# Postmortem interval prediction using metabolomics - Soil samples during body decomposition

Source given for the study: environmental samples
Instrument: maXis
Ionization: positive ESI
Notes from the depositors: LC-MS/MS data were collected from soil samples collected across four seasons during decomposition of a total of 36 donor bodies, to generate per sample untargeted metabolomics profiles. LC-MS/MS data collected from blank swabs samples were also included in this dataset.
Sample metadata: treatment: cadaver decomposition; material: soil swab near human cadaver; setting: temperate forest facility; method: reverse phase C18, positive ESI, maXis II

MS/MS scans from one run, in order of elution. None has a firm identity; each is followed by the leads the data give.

spec = Spectrum(title=1, retentionTimeS=298, parentMz=211.0943, peakList=[(149.059, 100.0, "C9H9O2+ (C2H6O2 lost)"), (105.036, 23.6), (149.033, 11.1), (150.064, 10.8), (106.037, 10.2), (211.095, 8.5, "precursor"), (150.044, 8.3), (193.071, 7.7), (178.153, 6.1), (105.000, 5.7)])
Assignment: Likely formula C11H14O4 ([M+H]+, ion C11H15O4+). This scan alone may not settle the call.
Candidates for C11H14O4 [M+H]+, with the chance of each: 2-(2-Hydroxyethoxy)ethyl benzoate, O=C(OCCOCCO)c1ccccc1 45% | 2-(1-hydroxyethoxy)ethyl benzoate, CC(O)OCCOC(=O)c1ccccc1 3% | something else 52%

spec = Spectrum(title=2, retentionTimeS=300, parentMz=211.0948, peakList=[(149.059, 100.0, "C9H9O2+ (*CCOC(=O)c1ccccc1)"), (105.032, 28.6, "C7H5O+ benzoyl"), (211.094, 15.5), (162.011, 8.6), (150.060, 6.8), (193.133, 5.6), (197.081, 2.9), (149.836, 2.7)])
Assignment: Likely 2-(2-Hydroxyethoxy)ethyl benzoate, O=C(OCCOCCO)c1ccccc1 (C11H14O4, [M+H]+). Class: Benzene and substituted derivatives.
Candidates for C11H14O4 [M+H]+, with the chance of each: 2-(2-Hydroxyethoxy)ethyl benzoate, O=C(OCCOCCO)c1ccccc1 75% | something else 25%

spec = Spectrum(title=3, retentionTimeS=301, parentMz=611.3030, peakList=[(611.300, 100.0, "precursor"), (423.209, 10.6), (437.218, 5.9), (609.348, 5.0), (424.200, 4.3), (609.303, 3.3), (227.124, 3.2, "C10H20NaO4+"), (211.094, 2.9), (267.159, 2.8), (249.110, 2.7)])
Assignment: Composition C29H48NaO12+; not identified further. Class: Glycerolipids. This ion alone may not settle the call.

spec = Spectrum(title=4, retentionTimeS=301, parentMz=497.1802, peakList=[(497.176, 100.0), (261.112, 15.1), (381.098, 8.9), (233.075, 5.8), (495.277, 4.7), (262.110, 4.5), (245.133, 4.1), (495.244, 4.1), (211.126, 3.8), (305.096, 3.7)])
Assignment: Best ion formula, uncertain: C25H30NaO9+. This scan alone may not settle the call.

spec = Spectrum(title=5, retentionTimeS=304, parentMz=575.2260, peakList=[(337.106, 100.0), (365.138, 41.7), (261.110, 29.7), (338.116, 12.8), (262.115, 10.7), (245.138, 10.0), (366.137, 10.0), (229.147, 9.5), (573.299, 8.6), (227.129, 7.8, "C12H19O4+")])
Assignment: Likely formula C31H36O9 ([M+Na]+, ion C31H36NaO9+). This scan alone may not settle the call.

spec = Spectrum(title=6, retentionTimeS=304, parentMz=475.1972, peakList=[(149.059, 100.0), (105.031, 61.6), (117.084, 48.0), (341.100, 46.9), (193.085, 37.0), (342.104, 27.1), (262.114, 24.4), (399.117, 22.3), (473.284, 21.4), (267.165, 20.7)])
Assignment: Best ion formula, uncertain: C25H31O9+. This ion alone may not settle the call.

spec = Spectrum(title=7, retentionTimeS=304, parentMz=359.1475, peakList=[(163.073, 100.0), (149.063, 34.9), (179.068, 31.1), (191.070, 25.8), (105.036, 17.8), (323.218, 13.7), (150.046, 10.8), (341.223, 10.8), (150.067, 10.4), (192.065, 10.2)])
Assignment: Composition C20H23O6+; not identified further. Some main peaks are unassigned, so the spectrum may be mixed.

spec = Spectrum(title=8, retentionTimeS=309, parentMz=332.1497, peakList=[(149.060, 100.0, "C9H9O2+"), (151.132, 13.7), (150.013, 10.7), (295.211, 10.7), (93.074, 10.5), (155.107, 10.5, "C9H15O2+"), (150.067, 10.0), (211.071, 9.3), (151.097, 8.9, "C6H15O4+"), (152.098, 8.9)])
Assignment: Composition C18H22NO5+; not identified further. This scan alone may not settle the call.

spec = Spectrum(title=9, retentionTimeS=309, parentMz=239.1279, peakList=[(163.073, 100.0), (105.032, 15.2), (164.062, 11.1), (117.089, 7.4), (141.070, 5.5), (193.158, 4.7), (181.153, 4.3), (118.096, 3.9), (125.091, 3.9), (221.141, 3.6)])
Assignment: Composition C13H19O4+; not identified further. This scan alone may not settle the call. Some main peaks are unassigned, so the spectrum may be mixed.

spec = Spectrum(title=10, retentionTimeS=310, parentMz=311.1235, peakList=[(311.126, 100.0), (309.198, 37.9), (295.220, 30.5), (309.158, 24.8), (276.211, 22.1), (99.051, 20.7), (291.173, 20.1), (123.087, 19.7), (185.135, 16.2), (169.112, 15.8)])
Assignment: No confident match or formula.

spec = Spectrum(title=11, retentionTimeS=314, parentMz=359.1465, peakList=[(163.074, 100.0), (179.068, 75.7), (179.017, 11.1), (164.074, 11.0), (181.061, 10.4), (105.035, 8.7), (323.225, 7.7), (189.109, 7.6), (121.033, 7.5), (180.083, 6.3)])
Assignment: Likely formula C20H22O6 ([M+H]+, ion C20H23O6+). Some main peaks are unassigned, so the spectrum may be mixed.

spec = Spectrum(title=12, retentionTimeS=315, parentMz=359.1462, peakList=[(179.071, 100.0, "C10H11O3+"), (163.074, 97.3, "C10H11O2+"), (121.027, 23.1, "C7H5O2+"), (105.037, 13.2), (180.075, 10.6), (164.075, 10.0), (357.236, 8.8), (357.175, 6.4), (261.115, 5.7, "C15H17O4+ (C5H6O2 lost)"), (332.105, 4.6)])
Assignment: Likely formula C20H22O6 ([M+H]+, ion C20H23O6+). This scan alone may not settle the call.

spec = Spectrum(title=13, retentionTimeS=316, parentMz=315.1234, peakList=[(149.060, 100.0, "C9H9O2+ (*CCOC(=O)c1ccccc1)"), (295.226, 15.1), (105.033, 11.4, "C7H5O+ benzoyl"), (277.207, 8.2), (150.062, 7.0), (296.223, 6.8), (179.142, 4.1), (295.168, 3.3), (297.227, 3.2), (119.086, 3.1)])
Assignment: Likely Diethylene glycol dibenzoate, O=C(OCCOCCOC(=O)c1ccccc1)c1ccccc1 (C18H18O5, [M+H]+). This scan alone may not settle the call.
Candidates for C18H18O5 [M+H]+, with the chance of each: Diethylene glycol dibenzoate, O=C(OCCOCCOC(=O)c1ccccc1)c1ccccc1 83% | something else 17%

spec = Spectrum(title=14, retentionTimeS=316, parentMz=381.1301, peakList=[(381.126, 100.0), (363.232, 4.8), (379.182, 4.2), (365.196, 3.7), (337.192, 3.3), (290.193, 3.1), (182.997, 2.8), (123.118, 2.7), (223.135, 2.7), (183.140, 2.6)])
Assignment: Best ion formula, uncertain: C20H22NaO6+. This ion alone may not settle the call.

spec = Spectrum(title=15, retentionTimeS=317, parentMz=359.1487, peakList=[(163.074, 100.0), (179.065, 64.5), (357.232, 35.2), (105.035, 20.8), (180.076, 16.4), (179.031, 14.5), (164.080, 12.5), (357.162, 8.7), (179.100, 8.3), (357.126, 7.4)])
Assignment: Best ion formula, uncertain: C20H23O6+. Some main peaks are unassigned, so the spectrum may be mixed.

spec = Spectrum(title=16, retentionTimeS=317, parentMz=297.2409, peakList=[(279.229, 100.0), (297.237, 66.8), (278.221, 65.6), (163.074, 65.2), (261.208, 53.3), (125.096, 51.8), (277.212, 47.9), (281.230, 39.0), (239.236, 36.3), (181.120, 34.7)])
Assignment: Neutral losses: H2O to 279.229. Tentative formulas, best first: C18H33O3+ (score 0.85, explains 46%). The first would be C18H32O3 as [M+H]+. If C18H33O3+: peaks explained: 279.229 C18H31O2+, 239.236 C16H31O+, 181.120 C11H17O2+, 125.096 C8H13O+.

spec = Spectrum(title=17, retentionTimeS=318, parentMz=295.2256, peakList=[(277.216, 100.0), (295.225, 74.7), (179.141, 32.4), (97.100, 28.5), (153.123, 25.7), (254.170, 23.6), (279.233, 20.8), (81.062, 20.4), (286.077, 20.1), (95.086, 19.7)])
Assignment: Best ion formula, uncertain: C18H31O3+.

spec = Spectrum(title=18, retentionTimeS=318, parentMz=221.1157, peakList=[(163.076, 100.0, "C10H11O2+ (C3H6O lost)"), (105.035, 53.1, "C7H5O+"), (99.058, 16.9), (204.177, 9.4)])
Assignment: Likely formula C13H16O3 ([M+H]+, ion C13H17O3+).

spec = Spectrum(title=19, retentionTimeS=318, parentMz=359.1466, peakList=[(163.076, 100.0, "C10H11O2+"), (179.070, 65.3, "C10H11O3+"), (164.073, 14.9), (121.028, 13.2, "C7H5O2+"), (105.033, 11.4, "C7H5O+"), (180.071, 9.3), (125.094, 7.2), (201.149, 7.1), (109.068, 6.9), (149.057, 6.5)])
Assignment: Likely formula C20H22O6 ([M+H]+, ion C20H23O6+). Class: Benzene and substituted derivatives.

spec = Spectrum(title=20, retentionTimeS=319, parentMz=343.1534, peakList=[(163.074, 100.0, "C10H11O2+"), (105.035, 27.1, "C7H5O+"), (164.079, 14.7), (341.173, 8.3), (201.113, 7.9, "C10H17O4+"), (105.011, 5.9), (155.111, 5.0), (227.133, 4.6), (270.043, 4.6), (192.059, 4.5)])
Assignment: [M+H]+ of C20H22O5; best candidate, uncertain: Di(propylene glycol) dibenzoate, CC(COCC(C)OC(=O)c1ccccc1)OC(=O)c1ccccc1. Class: Benzene and substituted derivatives.
Candidates for C20H22O5 [M+H]+, with the chance of each: Di(propylene glycol) dibenzoate, CC(COCC(C)OC(=O)c1ccccc1)OC(=O)c1ccccc1 52% | 2-(2-benzoyloxypropoxy)propyl benzoate, CC(COC(=O)c1ccccc1)OCC(C)OC(=O)c1ccccc1 8% | 3-(3-benzoyloxypropoxy)propyl benzoate, O=C(OCCCOCCCOC(=O)c1ccccc1)c1ccccc1 7% | something else 33%

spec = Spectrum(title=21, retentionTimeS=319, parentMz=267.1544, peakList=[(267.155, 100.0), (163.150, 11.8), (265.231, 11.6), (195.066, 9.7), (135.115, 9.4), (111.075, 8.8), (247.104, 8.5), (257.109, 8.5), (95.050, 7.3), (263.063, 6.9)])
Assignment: Neutral losses: C5H8O4 to 135.115. By mass alone: 163.150 C12H19+.

spec = Spectrum(title=22, retentionTimeS=321, parentMz=359.1509, peakList=[(163.076, 100.0, "C10H11O2+"), (179.069, 92.7, "C10H11O3+"), (105.032, 23.7, "C7H5O+"), (149.062, 17.5), (164.081, 15.6), (180.072, 14.4), (109.104, 8.1), (113.052, 7.5), (339.231, 6.1), (343.220, 5.8)])
Assignment: Likely formula C20H22O6 ([M+H]+, ion C20H23O6+). This scan alone may not settle the call.

spec = Spectrum(title=23, retentionTimeS=321, parentMz=332.1488, peakList=[(149.059, 100.0, "C9H9O2+"), (149.042, 42.8), (332.149, 15.9, "precursor"), (315.119, 15.1, "C18H19O5+ (NH3 lost)"), (141.120, 9.8), (155.103, 9.7), (150.056, 9.5, "C8H8NO2+"), (187.041, 8.7, "C11H7O3+"), (315.233, 8.6), (242.205, 7.5)])
Assignment: Best ion formula, uncertain: C18H22NO5+.

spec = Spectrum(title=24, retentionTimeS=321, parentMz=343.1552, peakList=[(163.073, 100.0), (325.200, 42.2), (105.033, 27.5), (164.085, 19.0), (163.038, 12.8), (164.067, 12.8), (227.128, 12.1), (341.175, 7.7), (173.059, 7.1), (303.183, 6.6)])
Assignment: Best ion formula, uncertain: C20H23O5+. Some main peaks are unassigned, so the spectrum may be mixed.

spec = Spectrum(title=25, retentionTimeS=327, parentMz=359.1471, peakList=[(149.059, 100.0, "C9H9O2+ (*CCOC(=O)c1ccccc1)"), (150.062, 10.2), (105.033, 10.2, "C7H5O+ benzoyl"), (163.079, 3.4)])
Assignment: Likely Triethylene glycol dibenzoate, O=C(OCCOCCOCCOC(=O)c1ccccc1)c1ccccc1 (C20H22O6, [M+H]+).
Candidates for C20H22O6 [M+H]+, with the chance of each: Triethylene glycol dibenzoate, O=C(OCCOCCOCCOC(=O)c1ccccc1)c1ccccc1 89% | something else 11%

spec = Spectrum(title=26, retentionTimeS=329, parentMz=343.1540, peakList=[(163.075, 100.0, "C10H11O2+"), (149.060, 17.0, "C9H9O2+"), (105.033, 16.2, "C7H5O+"), (343.155, 14.4, "precursor"), (283.020, 12.9), (164.082, 9.4), (305.242, 4.0), (283.194, 3.4), (325.244, 3.3), (133.026, 3.0)])
Assignment: [M+H]+ of C20H22O5; best candidate, uncertain: Di(propylene glycol) dibenzoate, CC(COCC(C)OC(=O)c1ccccc1)OC(=O)c1ccccc1.
Candidates for C20H22O5 [M+H]+, with the chance of each: Di(propylene glycol) dibenzoate, CC(COCC(C)OC(=O)c1ccccc1)OC(=O)c1ccccc1 52% | 2-(2-benzoyloxypropoxy)propyl benzoate, CC(COC(=O)c1ccccc1)OCC(C)OC(=O)c1ccccc1 5% | something else 43%

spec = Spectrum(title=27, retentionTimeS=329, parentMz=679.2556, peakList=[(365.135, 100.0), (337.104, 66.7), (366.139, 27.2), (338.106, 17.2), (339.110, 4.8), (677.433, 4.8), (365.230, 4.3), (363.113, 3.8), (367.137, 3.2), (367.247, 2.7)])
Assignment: Tentative formulas, best first: C33H43O15+ (score 0.33, explains 88%).

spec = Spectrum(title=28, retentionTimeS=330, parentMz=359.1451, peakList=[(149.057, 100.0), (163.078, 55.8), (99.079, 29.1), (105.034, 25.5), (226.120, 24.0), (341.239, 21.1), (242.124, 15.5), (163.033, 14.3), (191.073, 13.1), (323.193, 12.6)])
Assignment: Composition C20H23O6+; not identified further. This scan alone may not settle the call. Some main peaks are unassigned, so the spectrum may be mixed.

spec = Spectrum(title=29, retentionTimeS=331, parentMz=343.1546, peakList=[(163.074, 100.0, "C10H11O2+"), (105.034, 24.1, "C7H5O+"), (164.076, 13.7), (163.040, 10.9, "C9H7O3+"), (341.200, 6.8), (341.255, 6.6), (211.064, 4.6), (283.033, 4.6), (341.178, 4.6), (285.024, 4.5)])
Assignment: [M+H]+ of C20H22O5; best candidate, uncertain: Di(propylene glycol) dibenzoate, CC(COCC(C)OC(=O)c1ccccc1)OC(=O)c1ccccc1. This scan alone may not settle the call.
Candidates for C20H22O5 [M+H]+, with the chance of each: Di(propylene glycol) dibenzoate, CC(COCC(C)OC(=O)c1ccccc1)OC(=O)c1ccccc1 50% | 3-(3-benzoyloxypropoxy)propyl benzoate, O=C(OCCCOCCCOC(=O)c1ccccc1)c1ccccc1 6% | 2-(2-benzoyloxypropoxy)propyl benzoate, CC(COC(=O)c1ccccc1)OCC(C)OC(=O)c1ccccc1 6% | something else 38%

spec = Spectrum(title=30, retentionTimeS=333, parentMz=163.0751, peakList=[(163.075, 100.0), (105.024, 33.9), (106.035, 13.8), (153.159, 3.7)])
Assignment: Best ion formula, uncertain: C10H11O2+. This scan alone may not settle the call.

spec = Spectrum(title=31, retentionTimeS=333, parentMz=343.1548, peakList=[(163.076, 100.0, "C10H11O2+"), (105.034, 29.6, "C7H5O+"), (149.056, 13.6), (164.080, 7.9), (341.194, 6.3), (178.995, 5.9), (341.264, 5.4), (163.026, 5.4), (290.204, 5.4), (341.233, 5.3)])
Assignment: [M+H]+ of C20H22O5; best candidate, uncertain: Di(propylene glycol) dibenzoate, CC(COCC(C)OC(=O)c1ccccc1)OC(=O)c1ccccc1. Class: Benzene and substituted derivatives.
Candidates for C20H22O5 [M+H]+, with the chance of each: Di(propylene glycol) dibenzoate, CC(COCC(C)OC(=O)c1ccccc1)OC(=O)c1ccccc1 52% | 2-(2-benzoyloxypropoxy)propyl benzoate, CC(COC(=O)c1ccccc1)OCC(C)OC(=O)c1ccccc1 10% | 3-(3-benzoyloxypropoxy)propyl benzoate, O=C(OCCCOCCCOC(=O)c1ccccc1)c1ccccc1 7% | something else 31%

spec = Spectrum(title=32, retentionTimeS=333, parentMz=353.0981, peakList=[(353.099, 100.0, "precursor"), (233.077, 94.5, "C11H14NaO4+"), (234.079, 8.7), (351.181, 4.4), (235.086, 3.2), (262.229, 2.7), (121.101, 1.9), (232.968, 1.8), (135.114, 1.6), (261.221, 1.6)])
Assignment: Likely formula C18H18O6 ([M+Na]+, ion C18H18NaO6+). This scan alone may not settle the call.
Candidates for C18H18O6 [M+Na]+, with the chance of each: O=C(OCCOCCOC(=O)c1ccccc1O)c1ccccc1 (in silico) 18% | something else 82%

spec = Spectrum(title=33, retentionTimeS=334, parentMz=211.0963, peakList=[(149.060, 100.0, "C9H9O2+ (*CCOC(=O)c1ccccc1)"), (105.032, 73.9, "C7H5O+ benzoyl"), (150.059, 17.7), (91.054, 14.6, "C7H7+"), (149.013, 14.1), (163.087, 13.3), (99.046, 12.8, "C5H7O2+"), (105.010, 12.0), (100.924, 5.7)])
Assignment: Likely 2-(2-Hydroxyethoxy)ethyl benzoate, O=C(OCCOCCO)c1ccccc1 (C11H14O4, [M+H]+). Class: Benzene and substituted derivatives.
Candidates for C11H14O4 [M+H]+, with the chance of each: 2-(2-Hydroxyethoxy)ethyl benzoate, O=C(OCCOCCO)c1ccccc1 73% | something else 27%

spec = Spectrum(title=34, retentionTimeS=335, parentMz=163.0751, peakList=[(163.076, 100.0, "precursor"), (105.034, 29.7, "C7H5O+ (C3H6O lost)"), (105.012, 10.1)])
Assignment: Likely formula C10H10O2 ([M+H]+, ion C10H11O2+). This scan alone may not settle the call.
Candidates for C10H10O2 [M+H]+, with the chance of each: Benzoylacetone, CC(=O)CC(=O)c1ccccc1 43% | Allyl benzoate, C=CCOC(=O)c1ccccc1 14% | something else 43%
